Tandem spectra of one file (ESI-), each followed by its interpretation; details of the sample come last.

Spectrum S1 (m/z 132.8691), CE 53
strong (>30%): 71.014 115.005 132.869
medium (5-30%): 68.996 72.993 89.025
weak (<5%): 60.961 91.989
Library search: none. No formula scored well. The spectrum may be mixed. Observed at 922 s.

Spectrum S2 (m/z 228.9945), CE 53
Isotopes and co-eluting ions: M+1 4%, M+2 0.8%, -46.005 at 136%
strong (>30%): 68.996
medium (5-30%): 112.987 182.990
Fragments: 182.990 C3HF6O2-, 68.996 CF3-. Ion formula probably C4H3F6O4-. Observed at 921 s.

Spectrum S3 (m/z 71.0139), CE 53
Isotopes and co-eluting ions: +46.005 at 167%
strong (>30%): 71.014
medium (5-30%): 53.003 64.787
Ion formula probably C3H3O2-. May be an in-source fragment. Observed at 919 s.

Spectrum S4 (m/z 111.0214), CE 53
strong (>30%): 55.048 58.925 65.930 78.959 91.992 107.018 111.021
Reads as inorganic or metal-containing ion. Observed at 909 s.

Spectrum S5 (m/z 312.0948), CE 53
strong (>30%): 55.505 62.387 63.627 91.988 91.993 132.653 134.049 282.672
Likely Adenosine, Nc1ncnc2c1ncn2C1OC(CO)C(O)C1O or a close isomer (C10H13N5O4, [M+HCOO]-). Some main peaks are unassigned, so the spectrum may be mixed. Observed at 929 s.

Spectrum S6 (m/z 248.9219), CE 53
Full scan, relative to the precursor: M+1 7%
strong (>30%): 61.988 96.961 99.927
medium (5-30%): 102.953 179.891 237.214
Reads as inorganic or metal-containing ion. Observed at 913 s.

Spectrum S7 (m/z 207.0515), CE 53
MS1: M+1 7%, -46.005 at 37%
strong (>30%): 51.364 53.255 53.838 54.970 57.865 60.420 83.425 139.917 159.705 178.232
Ion formula C7H11O7-; adduct and structure open. This scan alone may not settle the call. Some main peaks are unassigned, so the spectrum may be mixed. Observed at 922 s.

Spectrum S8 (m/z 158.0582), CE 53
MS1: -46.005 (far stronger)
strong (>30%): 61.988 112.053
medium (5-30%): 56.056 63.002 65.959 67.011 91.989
Ion formula probably C3H13NO4P-. Observed at 919 s.

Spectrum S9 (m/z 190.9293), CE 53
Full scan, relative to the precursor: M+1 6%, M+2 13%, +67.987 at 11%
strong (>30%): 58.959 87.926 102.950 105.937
Reads as inorganic or metal-containing ion. Observed at 925 s.

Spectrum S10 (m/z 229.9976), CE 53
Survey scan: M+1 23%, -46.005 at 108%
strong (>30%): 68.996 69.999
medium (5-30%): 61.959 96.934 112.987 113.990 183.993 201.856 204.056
Ion formula probably C4H3F6O4-. What was isolated is the M+1 isotope of that ion. Observed at 912 s.

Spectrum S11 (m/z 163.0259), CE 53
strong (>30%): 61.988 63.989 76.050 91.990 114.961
Ion formula probably C6H3N4O2-. The spectrum may be mixed. Observed at 922 s.

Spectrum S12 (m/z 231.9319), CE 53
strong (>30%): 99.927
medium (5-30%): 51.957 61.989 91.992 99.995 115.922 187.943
Reads as inorganic or metal-containing ion. This scan alone may not settle the call. Observed at 918 s.

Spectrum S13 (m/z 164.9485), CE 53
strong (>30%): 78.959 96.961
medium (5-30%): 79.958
Reads as inorganic or metal-containing ion. The spectrum may be mixed. Observed at 925 s.

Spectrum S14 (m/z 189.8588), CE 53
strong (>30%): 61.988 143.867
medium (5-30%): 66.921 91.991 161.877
Reads as inorganic or metal-containing ion. This scan alone may not settle the call. Observed at 909 s.

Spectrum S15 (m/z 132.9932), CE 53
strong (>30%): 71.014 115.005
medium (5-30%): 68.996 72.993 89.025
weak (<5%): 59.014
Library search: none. No formula scored well. Small ions: 71.014 C3H3O2-. The spectrum may be mixed. Observed at 916 s.

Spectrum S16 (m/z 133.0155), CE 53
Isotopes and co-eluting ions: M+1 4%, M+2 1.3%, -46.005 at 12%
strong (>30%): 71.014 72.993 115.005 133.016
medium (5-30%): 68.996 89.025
Ion formula probably C5HN4O-. This scan alone may not settle the call. Observed at 925 s.

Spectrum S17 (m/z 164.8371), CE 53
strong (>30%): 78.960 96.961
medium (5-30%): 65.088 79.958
Reads as inorganic or metal-containing ion. The spectrum may be mixed. Observed at 925 s.

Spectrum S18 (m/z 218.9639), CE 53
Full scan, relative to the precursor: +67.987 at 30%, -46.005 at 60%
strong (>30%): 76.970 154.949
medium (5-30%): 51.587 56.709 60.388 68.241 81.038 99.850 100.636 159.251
Ion formula probably C3H7O7S2-. This scan alone may not settle the call. Observed at 928 s.

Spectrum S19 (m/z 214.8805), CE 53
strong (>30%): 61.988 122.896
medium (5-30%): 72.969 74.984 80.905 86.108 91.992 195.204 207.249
Reads as inorganic or metal-containing ion. This scan alone may not settle the call. Observed at 909 s.

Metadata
Mass spectrometer: Thermo Q Exactive Orbitrap
Study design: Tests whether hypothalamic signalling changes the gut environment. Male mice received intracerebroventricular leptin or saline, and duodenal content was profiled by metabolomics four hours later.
This injection: run type: pooled QC; chromatography: HILIC; Merck SeQuant ZIC-HILIC (150 x 2.1 mm, 5 µm); treatment group: Quality Control; sample source: Quality Control; material: Duodenum
Data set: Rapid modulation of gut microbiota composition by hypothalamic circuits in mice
